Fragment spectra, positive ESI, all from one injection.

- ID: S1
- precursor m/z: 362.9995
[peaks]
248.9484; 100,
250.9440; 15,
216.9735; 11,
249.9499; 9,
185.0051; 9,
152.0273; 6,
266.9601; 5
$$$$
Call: Likely inorganic or metal-containing ion. Estimated probability 0.80. RT = 388 s

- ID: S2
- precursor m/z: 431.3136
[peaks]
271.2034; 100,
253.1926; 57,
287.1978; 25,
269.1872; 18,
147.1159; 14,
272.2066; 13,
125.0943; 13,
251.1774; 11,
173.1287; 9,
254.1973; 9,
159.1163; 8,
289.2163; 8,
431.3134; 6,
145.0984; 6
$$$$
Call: Small ions: 159.1163 C12H15+, 147.1159 C11H15+. Formula: undetermined. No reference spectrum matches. RT = 450 s

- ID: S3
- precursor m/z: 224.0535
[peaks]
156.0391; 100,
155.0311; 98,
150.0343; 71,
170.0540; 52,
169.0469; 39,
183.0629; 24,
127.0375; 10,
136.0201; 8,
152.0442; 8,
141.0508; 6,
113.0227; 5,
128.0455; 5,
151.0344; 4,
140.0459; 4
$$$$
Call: Small ions: 152.0442 C6H6N3O2+, 113.0227 C5H5O3+. Formula: undetermined. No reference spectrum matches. RT = 351 s

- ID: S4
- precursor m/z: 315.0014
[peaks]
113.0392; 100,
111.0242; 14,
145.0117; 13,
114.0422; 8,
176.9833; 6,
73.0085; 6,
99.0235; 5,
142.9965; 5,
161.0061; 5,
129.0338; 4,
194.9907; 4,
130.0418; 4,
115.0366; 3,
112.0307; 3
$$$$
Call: Small ions: 113.0392 C9H5+. Candidate ion formulas, none certain: C12H6F3N2O3S+ 0.71. Top candidate: [M+H]+ of C12H5F3N2O3S. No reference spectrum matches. RT = 358 s

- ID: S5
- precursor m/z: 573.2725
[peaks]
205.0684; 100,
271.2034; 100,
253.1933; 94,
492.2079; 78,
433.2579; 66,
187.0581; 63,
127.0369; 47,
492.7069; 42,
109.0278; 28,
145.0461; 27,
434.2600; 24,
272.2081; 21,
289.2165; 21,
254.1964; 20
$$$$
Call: Formula: undetermined. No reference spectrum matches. RT = 366 s

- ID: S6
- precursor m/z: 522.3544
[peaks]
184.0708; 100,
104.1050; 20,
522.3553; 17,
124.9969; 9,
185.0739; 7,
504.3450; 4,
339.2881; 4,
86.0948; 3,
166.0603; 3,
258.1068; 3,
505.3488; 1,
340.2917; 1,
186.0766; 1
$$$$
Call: Ion formula C26H53NO7P+; adduct and structure open. This scan alone may not settle the call. RT = 432 s

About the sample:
Source given for the study: food metagenome
Acquired on: maXis
Sample metadata: extract: ethanol-water; method: C18 reverse phase, positive ESI, maXis Impact HD; material: food
Study: GFOP - Food - Plate1-26;28
Accession: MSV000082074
